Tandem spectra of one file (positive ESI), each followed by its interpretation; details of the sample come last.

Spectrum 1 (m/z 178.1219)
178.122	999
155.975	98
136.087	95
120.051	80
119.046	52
Ion formula probably C11H16NO+. A better scan would help confirm this. Observed at 684 s.

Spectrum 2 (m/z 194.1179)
194.119	999	C11H16NO2+ precursor
176.005	164
135.045	324	C8H7O2+ (C3H9N lost)
126.073	84
Ion formula probably C11H16NO2+. Observed at 727 s.

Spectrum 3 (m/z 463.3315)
463.333	789	C30H43N2O2+ precursor
461.352	25
461.286	29
456.884	24
433.300	19
359.215	38
352.204	72
351.283	18
351.207	287	C22H27N2O2+
350.199	200	C22H26N2O2+•
342.204	18
312.293	18
289.139	20
277.964	26
252.083	72
251.081	999	C15H11N2O2+
250.094	18
250.013	22
240.087	60
239.082	108	C14H11N2O2+
236.092	19
234.078	18
224.068	35
223.087	113	C14H11N2O+
223.063	59
222.056	43	C14H8NO2+
203.938	21
196.078	27
Tentatively 1,4-bis(octylamino)anthracene-9,10-dione, CCCCCCCCNc1ccc(NCCCCCCCC)c2c1C(=O)c1ccccc1C2=O or a related isomer (C30H42N2O2, [M+H]+). Observed at 701 s.
Possible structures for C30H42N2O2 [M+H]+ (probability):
  1,4-bis(2-ethylhexylamino)anthracene-9,10-dione, CCCCC(CC)CNc1ccc(NCC(CC)CCCC)c2c1C(=O)c1ccccc1C2=O 0.30
  1,4-bis(octylamino)anthracene-9,10-dione, CCCCCCCCNc1ccc(NCCCCCCCC)c2c1C(=O)c1ccccc1C2=O 0.15
  other 0.55

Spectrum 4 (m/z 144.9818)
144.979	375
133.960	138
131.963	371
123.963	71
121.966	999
Reads as inorganic or metal-containing ion. Observed at 688 s.

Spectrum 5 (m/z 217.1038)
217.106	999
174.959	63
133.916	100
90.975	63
Reads as inorganic or metal-containing ion. A better scan would help confirm this. Observed at 683 s.

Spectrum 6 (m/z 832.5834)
832.583	656	C48H83NO8P+ precursor
830.535	63
829.611	49
777.594	61
776.589	96
776.510	40
775.516	47
774.596	32
774.508	58	C44H73NO8P+ (C4H10 lost)
773.510	119	C45H74O8P+ (C3H9N lost)
653.603	109
652.589	73	C40H78NO5+
652.545	110
651.536	314
650.654	59
650.488	35
649.518	109
630.549	35
627.539	65
577.509	38
553.478	32
318.308	32
300.880	32
199.149	32
184.073	999	C5H15NO4P+
164.992	36
146.981	182
86.097	55	C5H12N+
Tentatively the lipid PC 40:7 (C48H82NO8P, [M+H]+). Observed at 700 s.

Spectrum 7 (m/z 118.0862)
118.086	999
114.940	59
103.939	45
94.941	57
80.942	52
Ion formula C5H12NO2+; adduct and structure open. Observed at 679 s.

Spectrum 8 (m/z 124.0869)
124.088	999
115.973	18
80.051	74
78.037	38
Ion formula C6H10N3+; adduct and structure open. A better scan would help confirm this. Observed at 710 s.

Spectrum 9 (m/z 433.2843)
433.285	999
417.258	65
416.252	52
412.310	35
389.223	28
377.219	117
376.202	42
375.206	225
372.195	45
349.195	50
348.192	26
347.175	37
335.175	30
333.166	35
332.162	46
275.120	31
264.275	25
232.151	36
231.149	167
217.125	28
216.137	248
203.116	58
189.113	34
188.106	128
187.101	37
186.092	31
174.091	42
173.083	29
Ion formula probably C28H37N2O2+. A better scan would help confirm this. Observed at 685 s.

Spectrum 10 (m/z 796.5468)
796.543	320	C42H80NNaO9P+ precursor
794.597	103
794.529	165
793.569	71
792.626	35
792.595	31
782.579	52
780.555	91
778.539	45	C42H78NNaO8P+ (H2O lost)
740.484	37
739.484	31
738.474	74
737.471	164	C39H71NaO9P+ (C3H9N lost)
615.476	30
614.496	47
613.487	127
612.472	29
611.460	31
607.548	37
591.535	35
498.343	29
186.853	33
186.089	45
185.078	105
184.074	999
146.983	68	C4H4O4P+
146.959	40
86.099	47
Ion formula probably C42H80NNaO9P+. Observed at 704 s.

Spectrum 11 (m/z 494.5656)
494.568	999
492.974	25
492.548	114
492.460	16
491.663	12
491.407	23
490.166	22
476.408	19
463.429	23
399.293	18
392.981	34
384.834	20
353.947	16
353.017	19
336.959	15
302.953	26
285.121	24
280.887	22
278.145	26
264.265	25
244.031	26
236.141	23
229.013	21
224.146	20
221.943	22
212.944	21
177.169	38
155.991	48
Ion formula probably C34H72N+. Observed at 729 s.

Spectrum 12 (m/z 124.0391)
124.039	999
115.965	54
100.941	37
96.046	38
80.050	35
Likely formula C6H5NO2 ([M+H]+, ion C6H6NO2+). Observed at 672 s.

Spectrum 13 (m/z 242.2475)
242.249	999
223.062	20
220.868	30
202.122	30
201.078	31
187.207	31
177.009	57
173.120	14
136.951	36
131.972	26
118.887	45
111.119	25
Ion formula probably C15H32NO+. A better scan would help confirm this. Observed at 653 s.

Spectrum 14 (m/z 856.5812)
856.590	733	C50H83NO8P+ precursor
854.546	238
854.509	141
854.395	111
853.503	89
852.610	152
798.512	177	C46H73NO8P+ (C4H10 lost)
797.491	238
674.543	205
673.515	421
651.543	155
601.516	487	C39H69O4+
599.487	166
580.537	163
578.539	252
577.516	183	C37H69O4+
399.781	113
313.272	119	C19H37O3+
284.019	89
283.018	457
239.232	91
208.001	282	C5H7NO6P+
185.074	94
184.074	999	C5H15NO4P+
167.070	89	C9H11O3+
146.980	166
95.085	91	C7H11+
86.097	116	C5H12N+
Tentatively the lipid PC 42:8;O (C50H84NO9P, [M+H-H2O]+). Observed at 655 s.

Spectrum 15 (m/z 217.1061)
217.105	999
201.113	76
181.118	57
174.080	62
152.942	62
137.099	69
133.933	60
Reads as inorganic or metal-containing ion. A better scan would help confirm this. Observed at 719 s.

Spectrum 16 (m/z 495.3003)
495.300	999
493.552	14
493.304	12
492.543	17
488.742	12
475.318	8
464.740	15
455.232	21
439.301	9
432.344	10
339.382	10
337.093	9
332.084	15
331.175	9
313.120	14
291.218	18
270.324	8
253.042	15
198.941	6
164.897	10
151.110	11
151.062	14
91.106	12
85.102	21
Ion formula C29H45NaO3P+; adduct and structure open. Another ion of the same compound would help confirm this. Observed at 723 s.

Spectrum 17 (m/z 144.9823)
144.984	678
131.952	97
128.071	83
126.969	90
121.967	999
Ion formula probably C5H2N2NaS+. Some main peaks are unassigned, so the spectrum may be mixed. Observed at 658 s.

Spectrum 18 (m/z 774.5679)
774.576	114
772.617	14
772.555	37
771.578	30
771.513	15
770.609	16
758.557	14
757.559	77
756.552	174	C42H79NO8P+ (H2O lost)
185.078	57
184.074	999	C5H15NO4P+
146.980	12
125.000	40
86.100	14
Likely formula C42H80NO9P ([M+H]+, ion C42H81NO9P+). Observed at 702 s.

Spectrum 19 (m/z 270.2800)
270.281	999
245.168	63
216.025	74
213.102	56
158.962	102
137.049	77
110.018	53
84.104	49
Ion formula probably C17H36NO+. A better scan would help confirm this. Observed at 699 s.

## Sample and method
Organism: Mus musculus
Instrument: maXis
Health: autism spectrum disorder model
Study: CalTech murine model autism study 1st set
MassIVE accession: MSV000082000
